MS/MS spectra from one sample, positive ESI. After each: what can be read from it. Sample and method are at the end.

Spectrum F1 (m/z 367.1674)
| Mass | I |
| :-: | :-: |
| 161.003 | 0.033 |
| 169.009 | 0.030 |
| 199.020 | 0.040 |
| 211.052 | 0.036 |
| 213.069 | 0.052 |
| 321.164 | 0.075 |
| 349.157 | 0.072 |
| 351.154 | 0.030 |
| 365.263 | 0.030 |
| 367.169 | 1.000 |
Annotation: Losses from the precursor: H2O to 349.157. tR 562 s.

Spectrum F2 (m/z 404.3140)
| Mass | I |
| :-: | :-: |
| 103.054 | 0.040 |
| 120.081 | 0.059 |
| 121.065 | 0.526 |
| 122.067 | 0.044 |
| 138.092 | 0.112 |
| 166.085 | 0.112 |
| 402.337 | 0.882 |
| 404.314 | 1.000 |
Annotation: Best ion formula, uncertain: C25H42NO3+. This scan alone may not settle the call. tR 585 s.

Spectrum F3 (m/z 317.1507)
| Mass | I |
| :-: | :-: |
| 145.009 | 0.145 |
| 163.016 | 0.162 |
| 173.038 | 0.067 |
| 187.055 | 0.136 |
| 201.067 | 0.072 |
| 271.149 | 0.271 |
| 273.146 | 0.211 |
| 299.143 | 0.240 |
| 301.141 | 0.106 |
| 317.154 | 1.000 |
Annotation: Best ion formula, uncertain: C22H21O2+. tR 552 s.

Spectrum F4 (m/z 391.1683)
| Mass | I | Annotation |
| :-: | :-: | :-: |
| 120.081 | 0.161 | C8H10N+ |
| 158.987 | 0.059 |  |
| 166.086 | 0.121 | C9H12NO2+ |
| 169.008 | 0.039 |  |
| 171.022 | 0.052 |  |
| 173.003 | 0.040 | C5H5N2O3S+ |
| 174.982 | 0.040 | C4H3N2O4S+ |
| 183.023 | 0.037 |  |
| 211.052 | 0.035 | C9H11N2O2S+ |
| 391.170 | 1.000 | C20H27N2O4S+ precursor |
Annotation: Best ion formula, uncertain: C20H27N2O4S+. Estimated probability 0.52. tR 555 s.

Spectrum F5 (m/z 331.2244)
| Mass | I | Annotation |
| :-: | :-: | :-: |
| 133.101 | 0.088 | C10H13+ |
| 135.117 | 0.065 | C10H15+ |
| 149.131 | 0.076 |  |
| 153.125 | 0.085 | C8H18NaO+ |
| 189.161 | 0.070 |  |
| 245.225 | 0.188 |  |
| 246.233 | 0.091 |  |
| 263.238 | 0.236 | C18H31O+ |
| 295.261 | 0.115 |  |
| 331.223 | 1.000 | C19H32NaO3+ precursor |
Annotation: Best ion formula, uncertain: C19H32NaO3+. This ion alone may not settle the call. Estimated probability 0.72. tR 538 s.

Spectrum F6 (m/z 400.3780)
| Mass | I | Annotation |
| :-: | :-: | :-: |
| 120.081 | 0.047 | C8H10N+ |
| 121.067 | 0.070 |  |
| 166.095 | 0.046 |  |
| 311.294 | 1.000 | C20H39O2+ |
| 312.298 | 0.222 |  |
| 398.374 | 0.033 |  |
| 400.378 | 0.989 |  |
Annotation: Tentatively 2-hydroxyethyl-dimethyl-(2-octadecanoyloxyethyl)azanium, CCCCCCCCCCCCCCCCCC(=O)OCC[N+](C)(C)CCO or a related isomer (C24H50NO3, [M]+). Estimated probability 0.51. tR 521 s.
Candidates for C24H50NO3 [M]+, with the chance of each: 2-hydroxyethyl-dimethyl-(2-octadecanoyloxyethyl)azanium, CCCCCCCCCCCCCCCCCC(=O)OCC[N+](C)(C)CCO: 0.42; something else: 0.58

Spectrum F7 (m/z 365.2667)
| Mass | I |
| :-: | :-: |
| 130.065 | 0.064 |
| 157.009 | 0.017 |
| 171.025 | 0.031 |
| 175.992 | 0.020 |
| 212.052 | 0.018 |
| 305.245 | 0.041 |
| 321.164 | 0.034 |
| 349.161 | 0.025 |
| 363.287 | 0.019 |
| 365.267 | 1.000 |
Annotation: Losses from the precursor: C2H4O2 to 305.245. Small ions: 130.065 C9H8N+. Possible markers: 130.065 (indole methylene). tR 567 s.

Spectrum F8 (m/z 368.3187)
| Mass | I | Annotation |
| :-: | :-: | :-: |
| 121.102 | 0.057 | C9H13+ |
| 130.066 | 0.040 |  |
| 132.102 | 1.000 | C6H14NO2+ |
| 133.105 | 0.081 |  |
| 237.223 | 0.039 |  |
| 322.310 | 0.166 | C21H40NO+ |
| 323.316 | 0.049 |  |
| 350.302 | 0.060 |  |
| 366.265 | 0.033 |  |
| 368.317 | 0.396 | C22H42NO3+ precursor |
Annotation: Likely the lipid FA 16:1 amide of leucine (C22H41NO3, [M+H]+). Estimated probability 0.81. tR 549 s.

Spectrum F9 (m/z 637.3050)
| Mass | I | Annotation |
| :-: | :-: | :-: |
| 147.118 | 0.172 |  |
| 239.048 | 0.119 |  |
| 337.025 | 0.528 |  |
| 393.085 | 0.360 | C15H23O8P2+ |
| 469.115 | 0.080 | C21H27O8P2+ |
| 525.181 | 0.132 | C25H35O8P2+ |
| 526.184 | 0.116 |  |
| 581.242 | 0.378 | C29H43O8P2+ |
| 582.247 | 0.086 |  |
| 637.305 | 1.000 | C33H51O8P2+ precursor |
Annotation: Best ion formula, uncertain: C33H51O8P2+. Estimated probability 0.58. tR 588 s.
Candidates for C33H50O8P2 [M+H]+, with the chance of each: CC(C)(C)c1ccc(OP2(=O)OCC3(CO2)COP(=O)(Oc2ccc(C(C)(C)C)cc2C(C)(C)C)OC3)c(C(C)(C)C)c1: 0.47; something else: 0.53

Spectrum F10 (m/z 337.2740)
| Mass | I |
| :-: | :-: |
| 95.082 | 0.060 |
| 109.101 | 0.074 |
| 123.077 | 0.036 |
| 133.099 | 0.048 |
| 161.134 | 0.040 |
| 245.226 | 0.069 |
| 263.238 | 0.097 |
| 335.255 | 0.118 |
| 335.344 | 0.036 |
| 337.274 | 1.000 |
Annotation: Ion formula C21H37O3+; adduct and structure open. tR 524 s.

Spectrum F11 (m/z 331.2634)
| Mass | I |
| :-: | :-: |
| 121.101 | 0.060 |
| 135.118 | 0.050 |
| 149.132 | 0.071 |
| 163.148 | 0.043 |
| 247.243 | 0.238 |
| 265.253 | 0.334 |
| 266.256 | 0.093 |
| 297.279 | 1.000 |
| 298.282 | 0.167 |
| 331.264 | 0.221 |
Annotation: Ion formula C22H35O2+; adduct and structure open. This scan alone may not settle the call. Some main peaks are unassigned, so the spectrum may be mixed. tR 573 s.

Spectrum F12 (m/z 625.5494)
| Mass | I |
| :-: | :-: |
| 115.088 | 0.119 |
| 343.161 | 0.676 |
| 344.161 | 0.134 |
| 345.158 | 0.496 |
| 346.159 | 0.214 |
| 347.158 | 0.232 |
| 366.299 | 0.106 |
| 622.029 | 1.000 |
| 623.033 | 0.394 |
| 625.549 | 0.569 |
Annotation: Unassigned. tR 580 s.

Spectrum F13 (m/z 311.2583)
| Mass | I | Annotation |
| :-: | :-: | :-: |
| 139.112 | 0.121 | C9H15O+ |
| 147.116 | 0.104 | C11H15+ |
| 181.122 | 0.105 | C11H17O2+ |
| 245.226 | 0.110 | C18H29+ |
| 251.235 | 0.138 | C17H31O+ |
| 252.239 | 0.121 |  |
| 261.221 | 0.198 | C18H29O+ |
| 263.236 | 0.104 | C18H31O+ |
| 279.231 | 1.000 | C18H31O2+ |
| 280.235 | 0.285 |  |
Annotation: A weak lead: FA 18:2;O methyl ester, C19H34O3, [M+H]+. Estimated probability 0.54. tR 563 s.

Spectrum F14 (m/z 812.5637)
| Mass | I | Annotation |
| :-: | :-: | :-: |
| 308.292 | 0.049 |  |
| 326.305 | 0.176 | C20H40NO2+ |
| 327.309 | 0.059 |  |
| 341.151 | 0.040 |  |
| 534.524 | 0.045 | C35H68NO2+ |
| 535.526 | 0.043 | C39H67+ |
| 552.534 | 1.000 | C35H70NO3+ |
| 553.538 | 0.451 |  |
| 554.539 | 0.081 |  |
| 812.563 | 0.046 | C41H83NO12P+ precursor |
Annotation: C41H83NO12P+; most likely C41H82NO12P as [M+H]+. No structure assigned. Estimated probability 0.84. tR 539 s.

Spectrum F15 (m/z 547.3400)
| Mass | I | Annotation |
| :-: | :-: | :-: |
| 121.065 | 0.015 | C8H9O+ |
| 173.056 | 0.062 |  |
| 180.043 | 0.014 |  |
| 217.193 | 0.010 |  |
| 357.277 | 0.016 |  |
| 358.286 | 0.010 |  |
| 397.272 | 0.203 |  |
| 398.273 | 0.063 |  |
| 399.276 | 0.014 |  |
| 547.338 | 1.000 | C28H52O8P+ precursor |
Annotation: Best ion formula, uncertain: C28H52O8P+. This ion alone may not settle the call. Estimated probability 0.57. tR 555 s.

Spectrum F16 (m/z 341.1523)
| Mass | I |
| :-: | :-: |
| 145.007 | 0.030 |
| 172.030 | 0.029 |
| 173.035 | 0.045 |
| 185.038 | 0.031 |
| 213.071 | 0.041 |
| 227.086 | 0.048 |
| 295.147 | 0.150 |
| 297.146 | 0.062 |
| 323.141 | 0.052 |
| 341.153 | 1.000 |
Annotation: Reads as metal adduct ion. Estimated probability 0.51. tR 531 s.

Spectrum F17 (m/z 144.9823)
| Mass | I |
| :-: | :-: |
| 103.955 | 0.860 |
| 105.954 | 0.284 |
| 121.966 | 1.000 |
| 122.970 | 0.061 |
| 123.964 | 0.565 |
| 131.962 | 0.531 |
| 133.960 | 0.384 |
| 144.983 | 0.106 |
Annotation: Reads as inorganic or metal-containing ion. Estimated probability 0.80. tR 547 s.

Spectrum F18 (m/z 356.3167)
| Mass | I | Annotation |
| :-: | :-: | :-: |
| 95.084 | 0.084 |  |
| 118.087 | 1.000 | C5H12NO2+ |
| 239.235 | 0.212 |  |
| 247.243 | 0.063 | C18H31+ |
| 277.214 | 0.054 |  |
| 309.245 | 0.063 |  |
| 310.311 | 0.223 | C20H40NO+ |
| 338.305 | 0.100 | C21H40NO2+ |
| 339.296 | 0.055 |  |
| 356.318 | 0.385 | C21H42NO3+ precursor |
Annotation: Likely N-Palmitoyl valine, CCCCCCCCCCCCCCCC(=O)NC(C(=O)O)C(C)C or a close isomer (C21H41NO3, [M+H]+). Likely class: Carboxylic acids and derivatives. Estimated probability 0.73. tR 574 s.
Candidates for C21H41NO3 [M+H]+, with the chance of each: N-Palmitoyl valine, CCCCCCCCCCCCCCCC(=O)NC(C(=O)O)C(C)C: 0.22; something else: 0.78

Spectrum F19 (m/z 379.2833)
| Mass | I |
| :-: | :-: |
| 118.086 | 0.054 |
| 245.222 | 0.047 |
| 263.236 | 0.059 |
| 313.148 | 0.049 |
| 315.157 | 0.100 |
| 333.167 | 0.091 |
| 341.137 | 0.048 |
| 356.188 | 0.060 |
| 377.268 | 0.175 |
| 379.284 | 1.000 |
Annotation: Best ion formula, uncertain: C21H40NaO4+. This scan alone may not settle the call. tR 558 s.

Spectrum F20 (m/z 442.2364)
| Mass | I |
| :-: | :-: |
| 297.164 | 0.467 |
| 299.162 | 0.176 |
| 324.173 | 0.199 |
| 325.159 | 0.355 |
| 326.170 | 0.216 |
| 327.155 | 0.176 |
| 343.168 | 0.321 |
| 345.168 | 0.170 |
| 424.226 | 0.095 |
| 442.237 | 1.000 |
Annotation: Losses from the precursor: H2O to 424.226. tR 548 s.

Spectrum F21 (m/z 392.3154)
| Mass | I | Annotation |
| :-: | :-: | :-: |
| 121.100 | 0.124 | C9H13+ |
| 132.102 | 1.000 | C6H14NO2+ |
| 135.114 | 0.138 |  |
| 145.100 | 0.104 |  |
| 243.210 | 0.103 | C18H27+ |
| 261.221 | 0.336 | C18H29O+ |
| 346.310 | 0.399 | C23H40NO+ |
| 374.305 | 0.090 | C24H40NO2+ |
| 390.296 | 0.393 |  |
| 392.315 | 0.617 | C24H42NO3+ precursor |
Annotation: C24H42NO3+; most likely C24H41NO3 as [M+H]+. No structure assigned. Likely class: Carboxylic acids and derivatives. Estimated probability 0.97. tR 538 s.

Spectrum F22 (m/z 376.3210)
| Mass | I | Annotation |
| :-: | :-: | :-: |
| 121.065 | 0.672 | C8H9O+ |
| 138.092 | 0.206 | C8H12NO+ |
| 139.093 | 0.056 |  |
| 149.133 | 0.043 | C11H17+ |
| 247.240 | 0.080 | C18H31+ |
| 265.254 | 0.151 | C18H33O+ |
| 297.277 | 0.230 | C19H37O2+ |
| 298.280 | 0.082 |  |
| 359.197 | 0.077 |  |
| 376.322 | 1.000 | C24H42NO2+ precursor |
Annotation: Tentatively N-[2-(4-hydroxyphenyl)ethyl]hexadecanamide, CCCCCCCCCCCCCCCC(=O)NCCc1ccc(O)cc1 or a related isomer (C24H41NO2, [M+H]+). Likely class: Phenols. Estimated probability 0.66. tR 572 s.
Candidates for C24H41NO2 [M+H]+, with the chance of each: N-[2-(4-hydroxyphenyl)ethyl]hexadecanamide, CCCCCCCCCCCCCCCC(=O)NCCc1ccc(O)cc1: 0.17; something else: 0.83

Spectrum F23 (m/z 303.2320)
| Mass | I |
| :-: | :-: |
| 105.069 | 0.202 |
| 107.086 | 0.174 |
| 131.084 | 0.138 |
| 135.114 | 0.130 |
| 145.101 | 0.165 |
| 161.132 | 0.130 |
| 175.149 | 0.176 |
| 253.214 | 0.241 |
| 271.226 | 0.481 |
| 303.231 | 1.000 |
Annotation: Ion formula C20H31O2+; adduct and structure open. tR 530 s.

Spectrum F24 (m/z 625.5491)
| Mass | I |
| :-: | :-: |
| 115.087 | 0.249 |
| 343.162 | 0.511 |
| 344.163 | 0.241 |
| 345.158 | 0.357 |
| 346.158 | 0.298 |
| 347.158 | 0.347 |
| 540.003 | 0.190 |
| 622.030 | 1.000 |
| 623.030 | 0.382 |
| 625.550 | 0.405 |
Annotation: Small ions: 115.087 C5H11N2O+. tR 581 s.

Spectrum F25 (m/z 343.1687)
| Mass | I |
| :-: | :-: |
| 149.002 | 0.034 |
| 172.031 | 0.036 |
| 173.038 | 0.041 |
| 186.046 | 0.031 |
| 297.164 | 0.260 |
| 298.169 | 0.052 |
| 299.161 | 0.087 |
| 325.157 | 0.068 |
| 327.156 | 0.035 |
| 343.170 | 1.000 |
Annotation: Losses from the precursor: H2O to 325.157, CH2O2 to 297.164. tR 569 s.

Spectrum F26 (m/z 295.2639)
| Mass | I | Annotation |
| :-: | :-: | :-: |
| 109.102 | 0.188 | C8H13+ |
| 133.101 | 0.174 | C10H13+ |
| 135.117 | 0.156 | C10H15+ |
| 149.133 | 0.211 | C11H17+ |
| 221.225 | 0.154 | C16H29+ |
| 245.226 | 1.000 | C18H29+ |
| 246.229 | 0.219 |  |
| 263.237 | 0.978 | C18H31O+ |
| 264.240 | 0.217 |  |
| 295.262 | 0.199 | C19H35O2+ precursor |
Annotation: C19H35O2+; most likely C19H34O2 as [M+H]+. No structure assigned. Likely class: Fatty Acyls. Estimated probability 0.80. tR 534 s.

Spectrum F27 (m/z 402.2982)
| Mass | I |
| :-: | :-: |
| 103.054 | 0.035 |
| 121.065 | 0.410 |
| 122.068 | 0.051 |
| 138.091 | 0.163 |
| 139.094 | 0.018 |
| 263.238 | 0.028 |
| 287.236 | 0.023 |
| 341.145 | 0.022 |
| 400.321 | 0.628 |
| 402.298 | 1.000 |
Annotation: Ion formula C25H40NO3+; adduct and structure open. This scan alone may not settle the call. tR 547 s.

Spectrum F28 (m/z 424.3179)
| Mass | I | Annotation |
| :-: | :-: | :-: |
| 130.067 | 0.033 |  |
| 155.009 | 0.035 |  |
| 165.092 | 0.084 | C10H13O2+ |
| 166.085 | 0.035 | C7H13NNaO2+ |
| 262.252 | 0.042 |  |
| 424.319 | 1.000 | C26H43NNaO2+ precursor |
Annotation: C26H43NNaO2+; most likely C26H43NO2 as [M+Na]+. No structure assigned. This ion alone may not settle the call. Estimated probability 0.72. tR 584 s.

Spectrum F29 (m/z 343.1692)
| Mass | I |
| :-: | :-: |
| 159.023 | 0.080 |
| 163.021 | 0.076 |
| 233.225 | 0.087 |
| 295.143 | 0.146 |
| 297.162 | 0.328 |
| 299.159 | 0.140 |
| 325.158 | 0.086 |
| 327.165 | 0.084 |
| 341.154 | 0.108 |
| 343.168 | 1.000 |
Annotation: Losses from the precursor: H2O to 325.158. tR 557 s.

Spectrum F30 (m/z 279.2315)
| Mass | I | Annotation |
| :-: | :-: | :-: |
| 109.101 | 0.526 | C8H13+ |
| 123.117 | 0.166 | C9H15+ |
| 151.145 | 0.187 |  |
| 165.163 | 0.145 | C12H21+ |
| 173.132 | 0.157 |  |
| 179.143 | 0.150 | C12H19O+ |
| 181.120 | 0.161 |  |
| 209.150 | 0.180 |  |
| 261.221 | 0.274 | C18H29O+ |
| 279.231 | 1.000 | C18H31O2+ precursor |
Annotation: A weak lead: FA 18:3, C18H30O2, [M+H]+. Estimated probability 0.50. tR 544 s.

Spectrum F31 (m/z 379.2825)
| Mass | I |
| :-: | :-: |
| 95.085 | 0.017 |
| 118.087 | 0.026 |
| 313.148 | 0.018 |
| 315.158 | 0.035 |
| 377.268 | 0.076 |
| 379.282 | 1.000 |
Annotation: Best ion formula, uncertain: C21H40NaO4+. This scan alone may not settle the call. tR 559 s.

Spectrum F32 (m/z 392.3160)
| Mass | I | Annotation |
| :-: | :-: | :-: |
| 121.106 | 0.072 |  |
| 132.102 | 1.000 | C6H14NO2+ |
| 149.133 | 0.082 | C11H17+ |
| 201.164 | 0.080 | C15H21+ |
| 261.222 | 0.158 | C18H29O+ |
| 262.223 | 0.102 |  |
| 346.309 | 0.304 | C23H40NO+ |
| 347.315 | 0.114 |  |
| 390.295 | 0.082 |  |
| 392.316 | 0.499 | C24H42NO3+ precursor |
Annotation: C24H42NO3+; most likely C24H41NO3 as [M+H]+. No structure assigned. Likely class: Carboxylic acids and derivatives. Estimated probability 0.96. tR 538 s.

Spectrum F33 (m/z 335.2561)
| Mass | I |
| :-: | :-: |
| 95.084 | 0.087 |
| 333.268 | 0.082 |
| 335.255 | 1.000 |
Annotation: C19H36NaO3+; most likely C19H36O3 as [M+Na]+. No structure assigned. Likely class: Fatty Acyls. This ion alone may not settle the call. Estimated probability 0.85. tR 586 s.

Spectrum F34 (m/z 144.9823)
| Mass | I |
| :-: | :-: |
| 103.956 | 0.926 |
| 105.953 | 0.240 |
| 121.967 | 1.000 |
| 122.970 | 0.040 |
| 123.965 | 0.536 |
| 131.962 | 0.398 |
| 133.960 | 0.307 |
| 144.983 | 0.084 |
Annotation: Reads as inorganic or metal-containing ion. Estimated probability 0.80. tR 581 s.

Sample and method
Sample origin: Homo sapiens
MS platform: maXis
Study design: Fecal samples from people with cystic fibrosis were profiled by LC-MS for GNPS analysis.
Material: feces
Clinical group: cystic fibrosis
Title: CF Fecal study
Keywords: cystic fibrosis, fecal
